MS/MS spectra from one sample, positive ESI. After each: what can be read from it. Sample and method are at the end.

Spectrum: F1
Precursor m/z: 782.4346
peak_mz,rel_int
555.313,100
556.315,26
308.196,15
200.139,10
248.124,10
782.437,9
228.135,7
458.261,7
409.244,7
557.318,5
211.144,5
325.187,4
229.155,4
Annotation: Tentatively CCC(C)C(NC(=O)C(N)CC(N)=O)C(=O)N1CCCC1C(=O)N1CCCC1C(=O)NC(CC(C)C)C(=O)NC(C(=O)NC(CCC(N)=O)C(=O)O)C(C)O or a related isomer (C35H59N9O11, [M+H]+). Confidence 0.52. tR 4.8 min.
Possible structures for C35H59N9O11 [M+H]+ (probability): 26% CCC(C)C(NC(=O)C(N)CC(N)=O)C(=O)N1CCCC1C(=O)N1CCCC1C(=O)NC(CC(C)C)C(=O)NC(C(=O)NC(CCC(N)=O)C(=O)O)C(C)O; 74% other

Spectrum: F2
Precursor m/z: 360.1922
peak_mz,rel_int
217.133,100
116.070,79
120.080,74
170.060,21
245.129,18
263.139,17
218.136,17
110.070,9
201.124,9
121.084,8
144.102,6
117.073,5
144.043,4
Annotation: Tentatively Pro-Phe-Pro, O=C(NC(Cc1ccccc1)C(=O)N1CCCC1C(=O)O)C1CCCN1 or a related isomer (C19H25N3O4, [M+H]+). Confidence 0.56. tR 4.8 min.
Possible structures for C19H25N3O4 [M+H]+ (probability): 56% Pro-Phe-Pro, O=C(NC(Cc1ccccc1)C(=O)N1CCCC1C(=O)O)C1CCCN1; 8% Phe-Pro-Pro, NC(Cc1ccccc1)C(=O)N1CCCC1C(=O)N1CCCC1C(=O)O; 36% other

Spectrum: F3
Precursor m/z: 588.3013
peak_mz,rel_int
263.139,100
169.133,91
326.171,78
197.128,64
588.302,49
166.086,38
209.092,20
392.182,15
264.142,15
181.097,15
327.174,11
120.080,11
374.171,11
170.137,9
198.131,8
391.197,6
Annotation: Likely CC(C)C(NC(=O)C1CCCN1)C(=O)NC(CCC(=O)O)C(=O)N1CCCC1C(=O)NC(Cc1ccccc1)C(=O)O or a close isomer (C29H41N5O8, [M+H]+). Confidence 0.80. tR 4.9 min.
Possible structures for C29H41N5O8 [M+H]+ (probability): 80% CC(C)C(NC(=O)C1CCCN1)C(=O)NC(CCC(=O)O)C(=O)N1CCCC1C(=O)NC(Cc1ccccc1)C(=O)O; 20% other

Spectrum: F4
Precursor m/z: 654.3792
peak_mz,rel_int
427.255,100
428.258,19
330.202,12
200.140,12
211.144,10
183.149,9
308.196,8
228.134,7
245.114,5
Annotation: Tentatively CCC(C)C(NC(=O)C(N)CC(N)=O)C(=O)N1CCCC1C(=O)N1CCCC1C(=O)NC(CC(C)C)C(=O)NC(C(=O)O)C(C)O or a related isomer (C30H51N7O9, [M+H]+). Confidence 0.52. tR 5.0 min.
Possible structures for C30H51N7O9 [M+H]+ (probability): 37% CCC(C)C(NC(=O)C(N)CC(N)=O)C(=O)N1CCCC1C(=O)N1CCCC1C(=O)NC(CC(C)C)C(=O)NC(C(=O)O)C(C)O; 6% CC(C)CC(NC(=O)C1CCCN1C(=O)C1CCCN1C(=O)C(CC(C)C)NC(=O)C(N)CC(N)=O)C(=O)NC(C(=O)O)C(C)O; 57% other

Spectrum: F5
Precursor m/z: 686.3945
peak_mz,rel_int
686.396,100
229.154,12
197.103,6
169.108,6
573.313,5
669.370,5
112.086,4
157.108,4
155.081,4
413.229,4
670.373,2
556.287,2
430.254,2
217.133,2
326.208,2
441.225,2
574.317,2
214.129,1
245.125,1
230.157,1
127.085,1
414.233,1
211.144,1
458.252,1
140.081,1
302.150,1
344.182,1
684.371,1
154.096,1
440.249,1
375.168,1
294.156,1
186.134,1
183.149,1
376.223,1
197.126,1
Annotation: Losses from the precursor: NH3 to 669.370. Tentatively CCC(C)C(NC(=O)C1CCCN1C(=O)C(Cc1ccccc1)NC(=O)C1CCCN1C(=O)CNC(=O)C(N)CCCNC(=N)N)C(=O)O or a related isomer (C33H51N9O7, [M+H]+). Confidence 0.62. tR 5.2 min.
Possible structures for C33H51N9O7 [M+H]+ (probability): 62% CCC(C)C(NC(=O)C1CCCN1C(=O)C(Cc1ccccc1)NC(=O)C1CCCN1C(=O)CNC(=O)C(N)CCCNC(=N)N)C(=O)O; 3% CC(C)CC(NC(=O)C1CCCN1C(=O)C(Cc1ccccc1)NC(=O)C1CCCN1C(=O)CNC(=O)C(N)CCCNC(=N)N)C(=O)O (in silico); 35% other

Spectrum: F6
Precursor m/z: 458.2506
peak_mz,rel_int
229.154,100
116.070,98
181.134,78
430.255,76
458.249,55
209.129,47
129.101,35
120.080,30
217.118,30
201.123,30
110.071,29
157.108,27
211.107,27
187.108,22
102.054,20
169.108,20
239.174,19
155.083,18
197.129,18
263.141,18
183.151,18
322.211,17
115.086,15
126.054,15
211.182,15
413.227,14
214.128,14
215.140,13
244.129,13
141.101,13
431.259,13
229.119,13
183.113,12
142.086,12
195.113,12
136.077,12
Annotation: Losses from the precursor: CO to 430.255, CH3NO to 413.227. Ion formula probably C22H32N7O4+. A better scan would help confirm this. Confidence 0.70. tR 5.2 min.

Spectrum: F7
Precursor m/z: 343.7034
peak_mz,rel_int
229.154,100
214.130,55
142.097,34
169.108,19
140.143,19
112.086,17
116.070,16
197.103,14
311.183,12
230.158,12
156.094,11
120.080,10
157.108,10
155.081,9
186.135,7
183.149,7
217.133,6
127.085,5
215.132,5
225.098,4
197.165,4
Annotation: Low-mass fragments fit 140.143 C9H18N+, 116.070 C5H10NO2+. tR 5.2 min.

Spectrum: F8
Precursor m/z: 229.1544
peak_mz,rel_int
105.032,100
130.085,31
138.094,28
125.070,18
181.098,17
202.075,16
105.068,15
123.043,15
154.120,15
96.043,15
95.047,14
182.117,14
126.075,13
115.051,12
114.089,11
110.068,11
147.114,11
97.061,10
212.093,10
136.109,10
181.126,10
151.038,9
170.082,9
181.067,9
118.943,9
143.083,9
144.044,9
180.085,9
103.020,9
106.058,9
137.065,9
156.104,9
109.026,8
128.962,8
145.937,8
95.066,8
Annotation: Losses from the precursor: C3H9NO2 to 138.094. Tentative formulas, best first: C11H21N2O3+, score 0.14. tR 5.2 min.

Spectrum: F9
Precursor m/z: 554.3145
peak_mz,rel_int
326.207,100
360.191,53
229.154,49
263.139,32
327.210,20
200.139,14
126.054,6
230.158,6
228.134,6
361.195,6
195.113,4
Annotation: Ion C26H44N5O8+, likely [M+H]+ of C26H43N5O8; structure open. Class: Polypeptides. A better scan would help confirm this. Confidence 0.86. tR 5.3 min.
Possible structures for C26H43N5O8 [M+H]+ (probability): 7% CCC(C)C(NC(=O)C1CCCN1C(=O)C1CCCN1C(=O)C(NC(=O)C(N)CC(=O)O)C(C)CC)C(=O)O (in silico); 3% CCC(C)C(NC(=O)C(N)CC(=O)O)C(=O)N1CCCC1C(=O)N1CCCC1C(=O)NC(CC(C)C)C(=O)O (in silico); 90% other

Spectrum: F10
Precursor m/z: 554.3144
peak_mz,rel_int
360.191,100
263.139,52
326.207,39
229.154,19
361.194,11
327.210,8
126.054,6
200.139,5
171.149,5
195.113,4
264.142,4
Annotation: Ion C26H44N5O8+, likely [M+H]+ of C26H43N5O8; structure open. A better scan would help confirm this. Confidence 0.86. tR 5.3 min.
Possible structures for C26H43N5O8 [M+H]+ (probability): 7% CCC(C)C(NC(=O)C1CCCN1C(=O)C1CCCN1C(=O)C(NC(=O)C(N)CC(=O)O)C(C)CC)C(=O)O (in silico); 3% CCC(C)C(NC(=O)C(N)CC(=O)O)C(=O)N1CCCC1C(=O)N1CCCC1C(=O)NC(CC(C)C)C(=O)O (in silico); 90% other

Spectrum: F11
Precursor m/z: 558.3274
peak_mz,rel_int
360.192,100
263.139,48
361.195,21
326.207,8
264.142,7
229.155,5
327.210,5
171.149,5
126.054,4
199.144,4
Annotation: Tentatively CC(C)C(N)C(=O)NC(C(=O)N1CCCC1C(=O)N1CCCC1C(=O)NC(Cc1ccccc1)C(=O)O)C(C)C or a related isomer (C29H43N5O6, [M+H]+). Confidence 0.69. tR 5.4 min.
Possible structures for C29H43N5O6 [M+H]+ (probability): 69% CC(C)C(N)C(=O)NC(C(=O)N1CCCC1C(=O)N1CCCC1C(=O)NC(Cc1ccccc1)C(=O)O)C(C)C; 31% other

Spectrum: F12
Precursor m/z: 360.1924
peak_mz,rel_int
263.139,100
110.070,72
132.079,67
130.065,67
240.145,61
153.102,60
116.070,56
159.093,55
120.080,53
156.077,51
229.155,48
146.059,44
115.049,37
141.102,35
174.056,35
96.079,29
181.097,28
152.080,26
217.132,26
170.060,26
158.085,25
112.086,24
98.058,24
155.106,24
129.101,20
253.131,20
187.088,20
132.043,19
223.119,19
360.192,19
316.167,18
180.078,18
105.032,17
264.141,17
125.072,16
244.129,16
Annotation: Low-mass fragments fit 125.072 C6H9N2O+, 116.070 C5H10NO2+. tR 5.4 min.

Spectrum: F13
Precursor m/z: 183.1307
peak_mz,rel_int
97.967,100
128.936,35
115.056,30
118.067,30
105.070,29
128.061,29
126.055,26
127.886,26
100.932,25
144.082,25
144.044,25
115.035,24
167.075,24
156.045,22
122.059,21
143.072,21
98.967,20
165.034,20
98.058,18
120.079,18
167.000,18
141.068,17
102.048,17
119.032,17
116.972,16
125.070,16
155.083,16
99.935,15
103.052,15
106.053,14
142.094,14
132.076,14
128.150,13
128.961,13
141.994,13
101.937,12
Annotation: Not annotated. tR 5.4 min.

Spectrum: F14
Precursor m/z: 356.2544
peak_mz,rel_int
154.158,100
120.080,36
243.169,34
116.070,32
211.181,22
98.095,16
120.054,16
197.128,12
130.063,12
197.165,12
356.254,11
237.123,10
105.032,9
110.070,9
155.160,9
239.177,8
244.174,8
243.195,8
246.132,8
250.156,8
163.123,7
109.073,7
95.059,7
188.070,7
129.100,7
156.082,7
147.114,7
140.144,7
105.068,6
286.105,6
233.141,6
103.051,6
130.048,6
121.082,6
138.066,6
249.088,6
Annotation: Low-mass fragments fit 154.158 C10H20N+, 140.144 C9H18N+, 116.070 C5H10NO2+, 98.095 C6H12N+. tR 5.8 min.

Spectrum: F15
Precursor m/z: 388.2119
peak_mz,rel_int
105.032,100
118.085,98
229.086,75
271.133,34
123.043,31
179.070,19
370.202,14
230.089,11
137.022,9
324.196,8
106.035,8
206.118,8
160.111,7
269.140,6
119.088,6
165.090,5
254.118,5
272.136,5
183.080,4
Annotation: Losses from the precursor: H2O to 370.202. Low-mass fragments fit 118.085 C5H12NO2+. Tentative formulas, best first: C19H34NO5S+, score 0.70. If right, neutral C19H33NO5S, [M+H]+. tR 5.8 min.

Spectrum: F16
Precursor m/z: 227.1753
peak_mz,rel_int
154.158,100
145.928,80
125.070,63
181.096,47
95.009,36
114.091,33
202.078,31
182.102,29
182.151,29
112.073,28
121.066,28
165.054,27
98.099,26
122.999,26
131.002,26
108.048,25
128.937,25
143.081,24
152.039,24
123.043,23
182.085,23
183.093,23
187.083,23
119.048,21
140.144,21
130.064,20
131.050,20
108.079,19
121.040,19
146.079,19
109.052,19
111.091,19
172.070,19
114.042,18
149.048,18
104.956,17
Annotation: Composition C12H23N2O2+; not identified further. A better scan would help confirm this. Some main peaks are unassigned, so the spectrum may be mixed. tR 5.8 min.

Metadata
Organism or sample type: Photorhabdus or Xenorhabdus
Instrument: impact
Preparation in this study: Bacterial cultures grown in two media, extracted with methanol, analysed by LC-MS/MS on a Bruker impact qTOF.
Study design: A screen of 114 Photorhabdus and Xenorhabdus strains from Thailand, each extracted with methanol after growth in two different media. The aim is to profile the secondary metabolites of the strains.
Run details: extract: methanol; method: Bruker impact qTOF LC-MS/MS; material: bacterial culture extract
Project: PhotoXeno Thai screen
